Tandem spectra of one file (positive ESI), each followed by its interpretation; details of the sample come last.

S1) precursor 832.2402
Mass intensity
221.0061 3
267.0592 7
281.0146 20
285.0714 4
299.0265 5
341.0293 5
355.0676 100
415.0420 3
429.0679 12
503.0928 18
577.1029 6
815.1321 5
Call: Likely siloxane background ion. A better scan would help confirm this. Retention time: 1427 s.

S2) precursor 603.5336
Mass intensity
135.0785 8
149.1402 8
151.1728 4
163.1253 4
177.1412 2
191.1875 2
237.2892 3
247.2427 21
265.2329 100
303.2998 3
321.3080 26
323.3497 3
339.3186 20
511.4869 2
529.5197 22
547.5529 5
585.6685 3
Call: Ion formula probably C39H71O4+. Retention time: 1406 s.

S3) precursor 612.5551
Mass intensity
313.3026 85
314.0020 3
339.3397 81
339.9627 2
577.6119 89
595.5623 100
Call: The ion is C37H74NO5+. A better scan would help confirm this. Some main peaks are unassigned, so the spectrum may be mixed. Retention time: 1402 s.

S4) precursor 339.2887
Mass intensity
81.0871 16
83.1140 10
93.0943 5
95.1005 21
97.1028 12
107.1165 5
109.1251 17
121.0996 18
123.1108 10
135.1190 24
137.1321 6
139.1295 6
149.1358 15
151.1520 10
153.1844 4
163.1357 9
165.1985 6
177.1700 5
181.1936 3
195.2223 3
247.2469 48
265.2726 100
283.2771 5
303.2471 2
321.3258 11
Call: The ion is C21H39O3+. A better scan would help confirm this. Some main peaks are unassigned, so the spectrum may be mixed. Retention time: 1404 s.

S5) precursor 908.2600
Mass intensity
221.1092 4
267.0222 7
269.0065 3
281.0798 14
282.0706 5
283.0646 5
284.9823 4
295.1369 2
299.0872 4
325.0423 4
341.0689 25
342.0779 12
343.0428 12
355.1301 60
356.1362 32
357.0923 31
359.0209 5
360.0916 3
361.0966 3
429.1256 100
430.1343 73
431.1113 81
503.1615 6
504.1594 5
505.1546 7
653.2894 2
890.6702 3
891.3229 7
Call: Likely siloxane background ion. A better scan would help confirm this. Retention time: 1453 s.

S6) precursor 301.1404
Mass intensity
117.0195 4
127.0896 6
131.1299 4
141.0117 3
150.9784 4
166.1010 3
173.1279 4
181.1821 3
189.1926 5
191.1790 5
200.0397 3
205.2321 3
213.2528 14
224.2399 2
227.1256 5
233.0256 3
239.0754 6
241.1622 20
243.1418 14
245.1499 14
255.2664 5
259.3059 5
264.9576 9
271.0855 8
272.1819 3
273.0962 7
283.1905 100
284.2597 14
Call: Ion formula probably C16H22NaO4+. A better scan would help confirm this. Retention time: 1430 s.

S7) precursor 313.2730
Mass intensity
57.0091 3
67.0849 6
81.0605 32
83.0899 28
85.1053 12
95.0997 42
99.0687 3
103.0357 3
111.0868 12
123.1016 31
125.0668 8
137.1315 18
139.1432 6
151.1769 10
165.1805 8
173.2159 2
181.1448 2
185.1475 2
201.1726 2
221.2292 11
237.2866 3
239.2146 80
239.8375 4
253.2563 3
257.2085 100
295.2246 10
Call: The ion is C19H37O3+. A better scan would help confirm this. Some main peaks are unassigned, so the spectrum may be mixed. Retention time: 1410 s.

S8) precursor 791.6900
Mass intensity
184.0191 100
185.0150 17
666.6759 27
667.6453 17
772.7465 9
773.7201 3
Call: Ion formula probably C45H94N2O6P+. The selected precursor is its M+2 isotope peak. Retention time: 1428 s.

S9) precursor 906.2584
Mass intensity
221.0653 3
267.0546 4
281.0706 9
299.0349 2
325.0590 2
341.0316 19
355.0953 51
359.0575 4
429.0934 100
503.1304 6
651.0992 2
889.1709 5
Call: Likely siloxane background ion. Retention time: 1462 s.

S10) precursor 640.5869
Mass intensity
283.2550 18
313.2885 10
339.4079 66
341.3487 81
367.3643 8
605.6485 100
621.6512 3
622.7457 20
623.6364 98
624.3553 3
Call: Ion formula probably C39H78NO5+. Some main peaks are unassigned, so the spectrum may be mixed. Retention time: 1465 s.

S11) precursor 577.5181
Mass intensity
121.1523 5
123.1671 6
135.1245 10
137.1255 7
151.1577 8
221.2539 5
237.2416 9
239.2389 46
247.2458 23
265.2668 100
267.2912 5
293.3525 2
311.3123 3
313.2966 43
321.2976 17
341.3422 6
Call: The ion is C37H69O4+. A better scan would help confirm this. Retention time: 1410 s.

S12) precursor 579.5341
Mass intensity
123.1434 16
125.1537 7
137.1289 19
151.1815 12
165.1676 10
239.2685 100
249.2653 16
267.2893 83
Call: The ion is C37H71O4+. A better scan would help confirm this. Retention time: 1460 s.

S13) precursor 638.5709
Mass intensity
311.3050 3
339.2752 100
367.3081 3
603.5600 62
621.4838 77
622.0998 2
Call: Ion formula probably C39H76NO5+. Retention time: 1407 s.

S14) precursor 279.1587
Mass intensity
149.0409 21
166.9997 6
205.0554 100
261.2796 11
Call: The ion is C16H23O4+. A better scan would help confirm this. Some main peaks are unassigned, so the spectrum may be mixed. Retention time: 1444 s.

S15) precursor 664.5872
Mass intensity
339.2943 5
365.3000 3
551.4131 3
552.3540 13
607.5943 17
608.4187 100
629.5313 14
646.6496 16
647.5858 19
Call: Ion formula probably C41H78NO5+. A better scan would help confirm this. Some main peaks are unassigned, so the spectrum may be mixed. Retention time: 1431 s.

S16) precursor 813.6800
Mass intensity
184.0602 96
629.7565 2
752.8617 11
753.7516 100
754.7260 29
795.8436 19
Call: Ion formula probably C47H94N2O6P+. A better scan would help confirm this. Some main peaks are unassigned, so the spectrum may be mixed. Retention time: 1423 s.

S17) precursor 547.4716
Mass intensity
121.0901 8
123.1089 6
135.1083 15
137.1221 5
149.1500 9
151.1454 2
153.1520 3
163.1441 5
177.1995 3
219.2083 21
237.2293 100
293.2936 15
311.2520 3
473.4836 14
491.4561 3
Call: Ion formula probably C35H63O4+. A better scan would help confirm this. Some main peaks are unassigned, so the spectrum may be mixed. Retention time: 1437 s.

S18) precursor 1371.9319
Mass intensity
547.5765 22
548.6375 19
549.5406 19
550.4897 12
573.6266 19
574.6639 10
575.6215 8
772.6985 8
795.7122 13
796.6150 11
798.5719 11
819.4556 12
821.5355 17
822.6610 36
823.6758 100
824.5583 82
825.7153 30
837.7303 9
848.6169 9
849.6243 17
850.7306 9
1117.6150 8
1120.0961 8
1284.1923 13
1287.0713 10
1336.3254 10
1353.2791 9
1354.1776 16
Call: Ion formula probably C75H137O17P2+. Another ion of the same compound would help confirm this. Some main peaks are unassigned, so the spectrum may be mixed. Retention time: 1444 s.

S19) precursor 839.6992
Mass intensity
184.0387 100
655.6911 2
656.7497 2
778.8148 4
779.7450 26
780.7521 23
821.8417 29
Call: C49H96N2O6P+; most likely C49H95N2O6P as [M+H]+. No structure assigned. Likely class: Sphingolipids. A better scan would help confirm this. Retention time: 1412 s.
Peak assignments: 184.0387: C11H6NO2+

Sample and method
Source: Homo sapiens
Mass spectrometer: LTQ Orbitrap Velos
Run details: method: lipidomics LC-MS/MS positive mode, LTQ Orbitrap Velos; time: 24 h; material: hepatocarcinoma cell line cells; extract: chloroform/methanol lipid phase (MPLEx); treatment: Ebola virus infection
Project: Hepatocarcinoma cell line Lipidome response to Ebola (GNPS)
Repository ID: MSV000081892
